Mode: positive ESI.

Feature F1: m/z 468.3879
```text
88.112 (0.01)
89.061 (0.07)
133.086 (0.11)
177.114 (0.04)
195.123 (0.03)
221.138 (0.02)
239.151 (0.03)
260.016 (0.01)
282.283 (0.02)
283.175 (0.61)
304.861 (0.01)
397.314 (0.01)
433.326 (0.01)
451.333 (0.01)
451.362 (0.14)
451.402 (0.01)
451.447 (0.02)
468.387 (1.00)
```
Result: [M+NH4]+ of C24H50O7; a weak lead is Hexaethylene glycol monododecyl ether, CCCCCCCCCCCCOCCOCCOCCOCCOCCOCCO or something close to it. Class: Organooxygen compounds. Estimated probability 0.51. It comes off at 0.2 min.
Annotated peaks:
  195.123 C8H19O5+
  283.175 C12H27O7+
  451.362 C24H51O7+ (NH3 lost)
  468.387 C24H54NO7+ (precursor)
Possible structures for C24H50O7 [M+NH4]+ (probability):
  Hexaethylene glycol monododecyl ether, CCCCCCCCCCCCOCCOCCOCCOCCOCCOCCO, p=0.27
  CCCCCCCCCCC(C)OCCOCCOCCOCCOCCOCCO (in silico), p=0.04
  CCCCCCCC(CCCC)OCCOCCOCCOCCOCCOCCO, p=0.03
  other, p=0.66

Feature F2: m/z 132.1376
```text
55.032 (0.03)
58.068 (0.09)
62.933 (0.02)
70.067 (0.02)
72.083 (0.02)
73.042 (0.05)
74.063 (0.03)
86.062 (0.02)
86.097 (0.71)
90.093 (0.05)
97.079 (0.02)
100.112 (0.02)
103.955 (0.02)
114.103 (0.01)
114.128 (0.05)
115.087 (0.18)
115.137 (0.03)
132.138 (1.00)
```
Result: Ion formula probably C7H18NO+. The call may need more than this one scan. Estimated probability 0.74. It comes off at 0.2 min.
Annotated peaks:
  86.097 C5H12N+ (C2H6O lost)
  114.128 C7H16N+ (H2O lost)
  132.138 C7H18NO+ (precursor)

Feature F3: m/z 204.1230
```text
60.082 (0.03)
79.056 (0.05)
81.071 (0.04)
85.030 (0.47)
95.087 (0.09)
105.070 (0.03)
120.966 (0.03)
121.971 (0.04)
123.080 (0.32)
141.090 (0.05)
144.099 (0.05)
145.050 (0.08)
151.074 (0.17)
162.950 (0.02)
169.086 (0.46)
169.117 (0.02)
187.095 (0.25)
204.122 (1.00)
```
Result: The ion is C9H18NO4+. Estimated probability 1.00. It comes off at 0.4 min.
Annotated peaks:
  60.082 C3H10N+
  81.071 C6H9+
  105.070 C8H9+ (CH9NO4 lost)
  123.080 C8H11O+ (CH7NO3 lost)
  145.050 C6H9O4+ (C3H9N lost)
  169.086 C9H13O3+ (H2O + NH3 lost)
  187.095 C9H15O4+ (NH3 lost)
  204.122 C9H18NO4+ (precursor)

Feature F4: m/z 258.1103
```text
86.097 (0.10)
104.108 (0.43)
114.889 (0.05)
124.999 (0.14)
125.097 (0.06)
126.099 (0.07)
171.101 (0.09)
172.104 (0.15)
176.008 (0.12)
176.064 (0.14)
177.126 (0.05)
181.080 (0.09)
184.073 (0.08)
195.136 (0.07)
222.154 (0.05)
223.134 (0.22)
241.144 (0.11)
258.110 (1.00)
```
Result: The ion is C8H21NO6P+. It comes off at 0.4 min.

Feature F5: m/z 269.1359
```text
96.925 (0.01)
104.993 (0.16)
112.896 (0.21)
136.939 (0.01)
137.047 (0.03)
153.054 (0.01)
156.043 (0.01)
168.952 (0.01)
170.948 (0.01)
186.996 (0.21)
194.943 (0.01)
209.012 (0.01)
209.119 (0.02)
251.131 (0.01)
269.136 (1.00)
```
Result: The ion is C12H22NaO5+. This ion alone may not settle the call. It comes off at 0.4 min.

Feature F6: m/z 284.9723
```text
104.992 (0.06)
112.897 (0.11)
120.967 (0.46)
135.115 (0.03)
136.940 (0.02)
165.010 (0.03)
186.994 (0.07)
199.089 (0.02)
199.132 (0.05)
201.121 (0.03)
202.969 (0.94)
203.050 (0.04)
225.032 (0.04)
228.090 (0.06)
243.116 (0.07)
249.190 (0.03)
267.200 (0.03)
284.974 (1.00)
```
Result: Likely inorganic or metal-containing ion. Estimated probability 0.80. It comes off at 0.4 min.

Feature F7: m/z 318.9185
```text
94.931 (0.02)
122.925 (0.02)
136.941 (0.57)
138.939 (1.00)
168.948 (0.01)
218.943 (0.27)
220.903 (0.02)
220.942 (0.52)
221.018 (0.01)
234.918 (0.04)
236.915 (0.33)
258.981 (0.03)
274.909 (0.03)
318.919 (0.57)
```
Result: Likely inorganic or metal-containing ion. Estimated probability 0.80. It comes off at 0.4 min.

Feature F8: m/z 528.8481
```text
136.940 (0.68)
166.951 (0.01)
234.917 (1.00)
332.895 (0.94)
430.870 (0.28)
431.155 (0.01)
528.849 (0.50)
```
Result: Likely inorganic or metal-containing ion. Estimated probability 0.80. It comes off at 0.4 min.

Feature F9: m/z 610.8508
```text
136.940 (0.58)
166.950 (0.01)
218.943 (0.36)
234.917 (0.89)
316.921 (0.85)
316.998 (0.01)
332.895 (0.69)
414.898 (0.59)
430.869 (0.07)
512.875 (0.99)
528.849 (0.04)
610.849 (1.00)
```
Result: Likely inorganic or metal-containing ion. Estimated probability 0.80. It comes off at 0.4 min.

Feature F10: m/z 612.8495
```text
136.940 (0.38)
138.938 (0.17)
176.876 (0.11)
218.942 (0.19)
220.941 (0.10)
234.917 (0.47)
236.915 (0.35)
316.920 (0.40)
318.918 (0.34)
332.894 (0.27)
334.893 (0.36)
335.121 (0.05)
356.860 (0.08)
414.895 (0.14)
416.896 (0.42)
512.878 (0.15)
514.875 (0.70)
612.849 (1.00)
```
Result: Likely inorganic or metal-containing ion. Estimated probability 0.80. It comes off at 0.4 min.

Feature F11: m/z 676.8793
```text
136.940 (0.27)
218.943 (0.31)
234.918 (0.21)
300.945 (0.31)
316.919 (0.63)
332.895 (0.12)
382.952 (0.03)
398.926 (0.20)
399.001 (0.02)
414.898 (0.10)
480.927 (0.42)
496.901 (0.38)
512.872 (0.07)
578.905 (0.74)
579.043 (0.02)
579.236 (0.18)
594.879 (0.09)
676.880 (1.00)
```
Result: Likely inorganic or metal-containing ion. Estimated probability 0.80. It comes off at 0.4 min.

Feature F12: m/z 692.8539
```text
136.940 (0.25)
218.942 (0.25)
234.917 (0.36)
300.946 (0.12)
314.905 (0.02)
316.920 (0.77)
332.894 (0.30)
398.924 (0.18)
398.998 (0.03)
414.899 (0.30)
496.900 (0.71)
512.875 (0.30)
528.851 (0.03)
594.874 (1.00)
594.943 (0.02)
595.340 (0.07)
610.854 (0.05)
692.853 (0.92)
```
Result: Likely inorganic or metal-containing ion. Estimated probability 0.80. It comes off at 0.4 min.

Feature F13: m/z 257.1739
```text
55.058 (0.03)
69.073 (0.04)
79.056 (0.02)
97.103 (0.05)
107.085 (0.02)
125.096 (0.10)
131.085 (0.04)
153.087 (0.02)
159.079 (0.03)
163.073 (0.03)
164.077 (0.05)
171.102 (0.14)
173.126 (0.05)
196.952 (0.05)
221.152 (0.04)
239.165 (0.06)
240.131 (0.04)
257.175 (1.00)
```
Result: The ion is C14H25O4+. It comes off at 0.4 min.

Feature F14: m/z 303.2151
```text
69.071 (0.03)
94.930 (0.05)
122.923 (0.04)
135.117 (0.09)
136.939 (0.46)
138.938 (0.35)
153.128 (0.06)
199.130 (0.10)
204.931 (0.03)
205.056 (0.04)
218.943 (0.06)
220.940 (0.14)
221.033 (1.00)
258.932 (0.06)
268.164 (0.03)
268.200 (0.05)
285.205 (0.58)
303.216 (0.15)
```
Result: Ion formula probably C16H31O5+. A better scan would help confirm this. It comes off at 0.5 min.

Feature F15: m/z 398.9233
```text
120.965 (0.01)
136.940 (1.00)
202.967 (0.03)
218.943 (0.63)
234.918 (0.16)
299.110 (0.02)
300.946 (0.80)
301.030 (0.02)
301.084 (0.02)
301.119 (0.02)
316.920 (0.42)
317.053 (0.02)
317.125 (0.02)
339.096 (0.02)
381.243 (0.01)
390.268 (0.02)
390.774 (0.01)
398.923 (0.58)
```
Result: Likely inorganic or metal-containing ion. Estimated probability 0.80. It comes off at 0.5 min.

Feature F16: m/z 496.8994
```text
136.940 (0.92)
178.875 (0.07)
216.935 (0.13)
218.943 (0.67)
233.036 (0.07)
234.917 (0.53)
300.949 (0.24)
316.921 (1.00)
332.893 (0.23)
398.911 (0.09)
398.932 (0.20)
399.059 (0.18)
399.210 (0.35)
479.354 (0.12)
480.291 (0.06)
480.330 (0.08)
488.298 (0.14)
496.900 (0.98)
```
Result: Likely inorganic or metal-containing ion. Estimated probability 0.80. It comes off at 0.5 min.

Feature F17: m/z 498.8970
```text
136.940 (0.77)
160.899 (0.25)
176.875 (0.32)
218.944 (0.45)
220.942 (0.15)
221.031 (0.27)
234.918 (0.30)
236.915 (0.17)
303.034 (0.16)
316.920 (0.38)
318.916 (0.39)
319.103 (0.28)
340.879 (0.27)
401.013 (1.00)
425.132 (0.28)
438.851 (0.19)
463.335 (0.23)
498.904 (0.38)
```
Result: Likely inorganic or metal-containing ion. Estimated probability 0.80. It comes off at 0.5 min.

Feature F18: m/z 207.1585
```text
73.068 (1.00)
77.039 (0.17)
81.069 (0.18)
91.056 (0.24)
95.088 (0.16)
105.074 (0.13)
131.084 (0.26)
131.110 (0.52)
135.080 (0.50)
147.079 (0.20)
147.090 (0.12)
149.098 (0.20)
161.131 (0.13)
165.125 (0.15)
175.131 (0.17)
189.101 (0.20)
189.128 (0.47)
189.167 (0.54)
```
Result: The ion is C10H23O4+. A better scan would help confirm this. It comes off at 0.5 min.

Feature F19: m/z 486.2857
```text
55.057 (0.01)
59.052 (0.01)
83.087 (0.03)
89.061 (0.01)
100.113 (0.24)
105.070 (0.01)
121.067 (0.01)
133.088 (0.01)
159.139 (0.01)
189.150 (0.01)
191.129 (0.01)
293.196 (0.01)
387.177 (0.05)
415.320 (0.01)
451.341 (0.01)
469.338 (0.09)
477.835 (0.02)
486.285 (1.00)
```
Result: Low-mass fragments fit 159.139 C9H19O2+, 105.070 C8H9+, 100.113 C6H14N+, 89.061 C4H9O2+. It comes off at 0.5 min.

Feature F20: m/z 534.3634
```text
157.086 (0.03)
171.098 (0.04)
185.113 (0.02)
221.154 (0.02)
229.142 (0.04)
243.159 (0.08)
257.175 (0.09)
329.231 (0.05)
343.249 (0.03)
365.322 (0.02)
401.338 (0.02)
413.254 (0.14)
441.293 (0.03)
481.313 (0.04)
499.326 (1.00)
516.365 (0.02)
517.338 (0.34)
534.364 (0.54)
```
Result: Ion formula probably C27H52NO9+. Estimated probability 0.54. It comes off at 0.5 min.
Annotated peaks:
  243.159 C13H23O4+
  257.175 C14H25O4+
  329.231 C18H33O5+
  499.326 C27H47O8+ (H2O + NH3 lost)
  517.338 C27H49O9+ (NH3 lost)
  534.364 C27H52NO9+ (precursor)

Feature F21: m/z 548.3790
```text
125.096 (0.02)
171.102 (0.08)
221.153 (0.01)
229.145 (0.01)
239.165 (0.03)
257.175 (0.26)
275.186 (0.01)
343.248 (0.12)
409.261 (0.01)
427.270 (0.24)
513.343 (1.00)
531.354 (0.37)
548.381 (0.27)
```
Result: Ion C28H54NO9+, likely [M+NH4]+ of C28H50O9; structure open. Estimated probability 0.83. It comes off at 0.5 min.
Annotated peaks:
  171.102 C9H15O3+
  257.175 C14H25O4+
  343.248 C19H35O5+
  513.343 C28H49O8+ (H2O + NH3 lost)
  531.354 C28H51O9+ (NH3 lost)
  548.381 C28H54NO9+ (precursor)

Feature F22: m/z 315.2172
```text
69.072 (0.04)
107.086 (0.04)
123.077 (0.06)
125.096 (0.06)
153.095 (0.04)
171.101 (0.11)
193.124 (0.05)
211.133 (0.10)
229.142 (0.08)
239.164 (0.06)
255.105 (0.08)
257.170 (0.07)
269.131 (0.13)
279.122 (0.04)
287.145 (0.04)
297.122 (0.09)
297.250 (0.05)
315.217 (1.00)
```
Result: Low-mass fragments fit 125.096 C8H13O+, 107.086 C8H11+. It comes off at 0.5 min.

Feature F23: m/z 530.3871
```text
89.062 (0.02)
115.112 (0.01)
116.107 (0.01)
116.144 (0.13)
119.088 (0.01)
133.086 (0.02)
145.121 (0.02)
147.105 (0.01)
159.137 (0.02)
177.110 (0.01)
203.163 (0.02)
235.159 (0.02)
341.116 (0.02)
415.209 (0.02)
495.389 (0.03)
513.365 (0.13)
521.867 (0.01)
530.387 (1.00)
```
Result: Low-mass fragments fit 116.144 C7H18N+, 115.112 C7H15O+. It comes off at 0.6 min.

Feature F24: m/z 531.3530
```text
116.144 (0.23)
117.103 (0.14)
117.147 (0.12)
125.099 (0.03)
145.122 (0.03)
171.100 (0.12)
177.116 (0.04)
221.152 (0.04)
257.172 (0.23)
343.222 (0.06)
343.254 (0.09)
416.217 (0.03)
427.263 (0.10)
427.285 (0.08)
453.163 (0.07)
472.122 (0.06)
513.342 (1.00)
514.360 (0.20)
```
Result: Ion formula probably C28H51O9+. This ion alone may not settle the call. It comes off at 0.6 min.

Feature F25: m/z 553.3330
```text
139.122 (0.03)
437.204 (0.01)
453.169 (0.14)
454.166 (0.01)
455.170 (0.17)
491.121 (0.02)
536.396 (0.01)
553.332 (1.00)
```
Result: Ion formula probably C28H50NaO9+. This ion alone may not settle the call. It comes off at 0.6 min.

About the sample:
Run type: pooled QC
Method: positive mode
Data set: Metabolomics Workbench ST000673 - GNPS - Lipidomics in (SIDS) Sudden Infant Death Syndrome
